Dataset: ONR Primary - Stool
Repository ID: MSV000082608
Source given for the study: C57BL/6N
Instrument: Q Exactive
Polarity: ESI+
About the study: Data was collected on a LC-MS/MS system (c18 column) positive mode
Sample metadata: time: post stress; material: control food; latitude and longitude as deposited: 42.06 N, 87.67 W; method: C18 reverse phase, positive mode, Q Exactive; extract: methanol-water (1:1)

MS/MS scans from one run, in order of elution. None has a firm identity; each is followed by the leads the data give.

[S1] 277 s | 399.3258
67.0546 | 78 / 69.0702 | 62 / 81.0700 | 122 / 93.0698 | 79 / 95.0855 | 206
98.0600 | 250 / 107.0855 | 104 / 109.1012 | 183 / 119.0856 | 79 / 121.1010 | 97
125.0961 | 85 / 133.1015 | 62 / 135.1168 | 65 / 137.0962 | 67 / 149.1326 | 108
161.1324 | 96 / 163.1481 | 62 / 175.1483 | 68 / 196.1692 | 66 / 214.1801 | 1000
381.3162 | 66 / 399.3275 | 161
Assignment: Best ion formula, uncertain: C27H43O2+. This scan alone may not settle the call. Some main peaks are unassigned, so the spectrum may be mixed.

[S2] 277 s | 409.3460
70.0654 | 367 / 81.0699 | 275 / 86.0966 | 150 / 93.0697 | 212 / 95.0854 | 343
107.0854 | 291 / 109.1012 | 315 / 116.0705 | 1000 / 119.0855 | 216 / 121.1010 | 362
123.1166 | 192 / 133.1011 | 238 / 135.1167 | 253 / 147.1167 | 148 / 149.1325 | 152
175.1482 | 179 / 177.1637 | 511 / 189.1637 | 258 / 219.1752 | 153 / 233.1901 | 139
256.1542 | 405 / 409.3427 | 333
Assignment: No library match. No confident formula. Small ions: 149.1325 C11H17+, 147.1167 C11H15+, 135.1167 C10H15+, 133.1011 C10H13+, 123.1166 C9H15+, 121.1010 C9H13+, 119.0855 C9H11+, 116.0705 C5H10NO2+, 109.1012 C8H13+, 107.0854 C8H11+, 95.0854 C7H11+, 93.0697 C7H9+, 86.0966 C5H12N+, 81.0699 C6H9+, 70.0654 C4H8N+.

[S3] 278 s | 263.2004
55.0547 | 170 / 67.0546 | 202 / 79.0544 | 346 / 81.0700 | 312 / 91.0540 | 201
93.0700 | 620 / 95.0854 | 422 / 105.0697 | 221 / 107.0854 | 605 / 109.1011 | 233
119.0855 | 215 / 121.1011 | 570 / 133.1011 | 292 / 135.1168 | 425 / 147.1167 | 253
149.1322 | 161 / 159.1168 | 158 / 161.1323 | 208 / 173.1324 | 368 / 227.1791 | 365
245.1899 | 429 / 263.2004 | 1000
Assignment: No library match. No confident formula. Mass differences fit H2O to 245.1899, 2 H2O to 227.1791. Small ions: 173.1324 C13H17+, 161.1323 C12H17+, 159.1168 C12H15+, 149.1322 C11H17+, 147.1167 C11H15+, 135.1168 C10H15+, 133.1011 C10H13+, 121.1011 C9H13+, 119.0855 C9H11+, 109.1011 C8H13+, 107.0854 C8H11+, 105.0697 C8H9+, 95.0854 C7H11+, 93.0700 C7H9+, 91.0540 C7H7+, 81.0700 C6H9+, 79.0544 C6H7+, 67.0546 C5H7+, 55.0547 C4H7+.

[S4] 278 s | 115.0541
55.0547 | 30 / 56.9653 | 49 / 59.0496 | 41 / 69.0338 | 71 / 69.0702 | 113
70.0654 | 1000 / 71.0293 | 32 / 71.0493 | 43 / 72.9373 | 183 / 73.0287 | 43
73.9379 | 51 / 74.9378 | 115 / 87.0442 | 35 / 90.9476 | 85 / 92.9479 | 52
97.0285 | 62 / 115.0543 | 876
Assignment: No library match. No confident formula.

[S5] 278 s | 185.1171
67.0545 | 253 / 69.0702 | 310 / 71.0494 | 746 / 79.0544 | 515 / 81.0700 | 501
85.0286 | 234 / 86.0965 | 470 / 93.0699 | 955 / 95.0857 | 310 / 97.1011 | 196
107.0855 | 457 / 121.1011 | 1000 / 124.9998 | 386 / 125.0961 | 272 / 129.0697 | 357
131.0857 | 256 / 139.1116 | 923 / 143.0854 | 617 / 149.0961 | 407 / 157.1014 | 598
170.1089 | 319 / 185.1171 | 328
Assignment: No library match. No confident formula. Mass differences fit 2 H2O to 149.0961, CH2O2 to 139.1116, C2H4O2 to 125.0961, CH2O2 + H2O to 121.1011. Small ions: 139.1116 C9H15O+, 125.0961 C8H13O+, 121.1011 C9H13+, 107.0855 C8H11+, 97.1011 C7H13+, 95.0857 C7H11+, 93.0699 C7H9+, 85.0286 C4H5O2+, 81.0700 C6H9+, 79.0544 C6H7+, 71.0494 C4H7O+, 69.0702 C5H9+, 67.0545 C5H7+.

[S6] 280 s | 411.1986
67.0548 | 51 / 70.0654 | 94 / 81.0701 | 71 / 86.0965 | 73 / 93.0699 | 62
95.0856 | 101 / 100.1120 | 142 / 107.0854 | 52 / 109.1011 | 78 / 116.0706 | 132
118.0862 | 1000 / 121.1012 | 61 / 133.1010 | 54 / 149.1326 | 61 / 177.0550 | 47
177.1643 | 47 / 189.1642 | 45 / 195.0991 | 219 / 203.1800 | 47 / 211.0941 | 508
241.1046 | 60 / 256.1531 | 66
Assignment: Best ion formula, uncertain: C19H32NaO8+. This scan alone may not settle the call.

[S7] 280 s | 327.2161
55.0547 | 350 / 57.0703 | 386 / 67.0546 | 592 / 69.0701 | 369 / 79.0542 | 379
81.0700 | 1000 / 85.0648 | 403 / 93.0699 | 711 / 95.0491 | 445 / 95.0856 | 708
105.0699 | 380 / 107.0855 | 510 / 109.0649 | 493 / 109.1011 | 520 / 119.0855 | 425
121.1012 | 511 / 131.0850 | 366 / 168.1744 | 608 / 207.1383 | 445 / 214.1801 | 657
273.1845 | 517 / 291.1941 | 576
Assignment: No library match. No confident formula. Mass differences fit 2 H2O to 291.1941, 3 H2O to 273.1845. Small ions: 168.1744 C11H22N+, 121.1012 C9H13+, 119.0855 C9H11+, 109.1011 C8H13+, 109.0649 C7H9O+, 107.0855 C8H11+, 105.0699 C8H9+, 95.0856 C7H11+, 95.0491 C6H7O+, 93.0699 C7H9+, 85.0648 C5H9O+, 81.0700 C6H9+, 79.0542 C6H7+, 69.0701 C5H9+, 67.0546 C5H7+, 57.0703 C4H9+, 55.0547 C4H7+.

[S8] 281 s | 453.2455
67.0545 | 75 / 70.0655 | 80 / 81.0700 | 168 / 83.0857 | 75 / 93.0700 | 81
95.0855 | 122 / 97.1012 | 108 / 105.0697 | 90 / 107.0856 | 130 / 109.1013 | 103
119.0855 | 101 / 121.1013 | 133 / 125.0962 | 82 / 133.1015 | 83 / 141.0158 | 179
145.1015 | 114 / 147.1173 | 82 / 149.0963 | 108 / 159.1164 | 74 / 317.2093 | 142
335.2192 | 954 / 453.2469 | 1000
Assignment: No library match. Tentative formulas, best first: C22H38NaO8+ 0.15. Small ions: 159.1164 C12H15+, 149.0963 C10H13O+, 147.1173 C11H15+, 145.1015 C11H13+, 133.1015 C10H13+, 125.0962 C8H13O+, 121.1013 C9H13+, 119.0855 C9H11+, 109.1013 C8H13+, 107.0856 C8H11+, 105.0697 C8H9+, 97.1012 C7H13+, 95.0855 C7H11+, 93.0700 C7H9+, 83.0857 C6H11+, 81.0700 C6H9+, 70.0655 C4H8N+, 67.0545 C5H7+.
